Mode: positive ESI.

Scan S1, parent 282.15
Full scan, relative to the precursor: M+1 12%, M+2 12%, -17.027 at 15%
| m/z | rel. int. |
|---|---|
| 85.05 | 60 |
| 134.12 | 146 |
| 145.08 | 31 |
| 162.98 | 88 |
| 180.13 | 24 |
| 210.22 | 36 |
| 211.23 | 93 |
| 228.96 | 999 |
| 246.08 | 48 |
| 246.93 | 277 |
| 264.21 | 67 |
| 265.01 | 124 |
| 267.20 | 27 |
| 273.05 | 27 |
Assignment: Best ion formula, uncertain: C11H24NO7+. This spectrum alone may not be enough to confirm it. Observed at 13.3 min. Energy setting: 35.

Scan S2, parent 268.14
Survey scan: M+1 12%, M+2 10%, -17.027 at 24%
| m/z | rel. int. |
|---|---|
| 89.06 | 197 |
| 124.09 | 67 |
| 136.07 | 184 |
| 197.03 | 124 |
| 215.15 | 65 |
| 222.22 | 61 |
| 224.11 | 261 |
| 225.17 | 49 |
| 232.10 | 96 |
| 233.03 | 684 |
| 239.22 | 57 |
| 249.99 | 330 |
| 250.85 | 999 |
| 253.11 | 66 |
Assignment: Best ion formula, uncertain: C10H22NO7+. This spectrum alone may not be enough to confirm it. Observed at 13.3 min. Energy setting: 35.

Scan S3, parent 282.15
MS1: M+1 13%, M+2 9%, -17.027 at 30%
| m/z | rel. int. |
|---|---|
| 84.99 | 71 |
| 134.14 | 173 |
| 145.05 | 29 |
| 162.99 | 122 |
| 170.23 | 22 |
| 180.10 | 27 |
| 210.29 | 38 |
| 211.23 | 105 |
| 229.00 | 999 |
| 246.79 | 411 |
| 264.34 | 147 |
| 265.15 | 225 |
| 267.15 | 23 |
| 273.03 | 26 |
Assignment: Best ion formula, uncertain: C11H24NO7+. This spectrum alone may not be enough to confirm it. Observed at 13.3 min. Energy setting: 35.

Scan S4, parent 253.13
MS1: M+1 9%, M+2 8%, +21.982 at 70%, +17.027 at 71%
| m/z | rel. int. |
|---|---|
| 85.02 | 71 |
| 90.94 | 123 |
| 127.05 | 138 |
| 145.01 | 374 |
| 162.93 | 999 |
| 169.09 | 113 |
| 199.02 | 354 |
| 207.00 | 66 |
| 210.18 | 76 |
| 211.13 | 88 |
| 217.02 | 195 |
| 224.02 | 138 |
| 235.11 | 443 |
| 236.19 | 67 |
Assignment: Best ion formula, uncertain: C10H21O7+. This spectrum alone may not be enough to confirm it. Observed at 13.3 min. Energy setting: 35.

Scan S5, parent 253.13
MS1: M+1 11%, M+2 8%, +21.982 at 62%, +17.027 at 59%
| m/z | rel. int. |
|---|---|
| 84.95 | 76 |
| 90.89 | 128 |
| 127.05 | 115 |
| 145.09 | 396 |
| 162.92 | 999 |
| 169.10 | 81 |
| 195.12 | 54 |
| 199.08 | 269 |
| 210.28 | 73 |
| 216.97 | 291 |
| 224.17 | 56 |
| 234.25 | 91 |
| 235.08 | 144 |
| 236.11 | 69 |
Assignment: Best ion formula, uncertain: C10H21O7+. This spectrum alone may not be enough to confirm it. Observed at 13.2 min. Energy setting: 35.

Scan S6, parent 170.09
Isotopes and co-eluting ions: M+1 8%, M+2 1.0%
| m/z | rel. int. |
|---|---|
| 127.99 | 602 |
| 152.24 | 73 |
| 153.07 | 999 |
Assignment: Best ion formula, uncertain: C7H12N3O2+. This spectrum alone may not be enough to confirm it. (p = 0.77). Observed at 13.2 min. Energy setting: 35.
Chance of each structure for C7H11N3O2 [M+H]+: 1-Methyl-L-histidine, Cn1cnc(CC(N)C(=O)O)c1 (28%) | N-Methylhistidine, CNC(Cc1cnc[nH]1)C(=O)O (7%) | 2-(1H-imidazol-5-ylmethylamino)propanoic acid, CC(NCc1cnc[nH]1)C(=O)O (5%) | none of these (60%)

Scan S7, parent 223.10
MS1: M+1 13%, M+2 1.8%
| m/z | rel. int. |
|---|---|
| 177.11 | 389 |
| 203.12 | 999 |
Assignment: Best ion formula, uncertain: C12H15O4+. This spectrum alone may not be enough to confirm it. Observed at 13.3 min. Energy setting: 35.

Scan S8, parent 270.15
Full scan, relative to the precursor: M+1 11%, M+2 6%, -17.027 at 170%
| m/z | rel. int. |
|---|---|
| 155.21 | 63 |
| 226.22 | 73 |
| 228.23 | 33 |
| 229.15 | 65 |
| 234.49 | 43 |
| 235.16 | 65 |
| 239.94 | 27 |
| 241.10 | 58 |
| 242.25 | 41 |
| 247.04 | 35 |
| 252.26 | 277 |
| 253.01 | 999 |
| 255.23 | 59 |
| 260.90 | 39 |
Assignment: Best ion formula, uncertain: C10H24NO7+. This spectrum alone may not be enough to confirm it. Observed at 13.2 min. Energy setting: 35.

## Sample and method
Listed for the study as a whole: Medicago truncatula, blank sample
MS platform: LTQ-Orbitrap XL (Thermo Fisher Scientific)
Sample: tissue: shoot; treatment: 18O-labeled; cultivar: Jemalong A17
Data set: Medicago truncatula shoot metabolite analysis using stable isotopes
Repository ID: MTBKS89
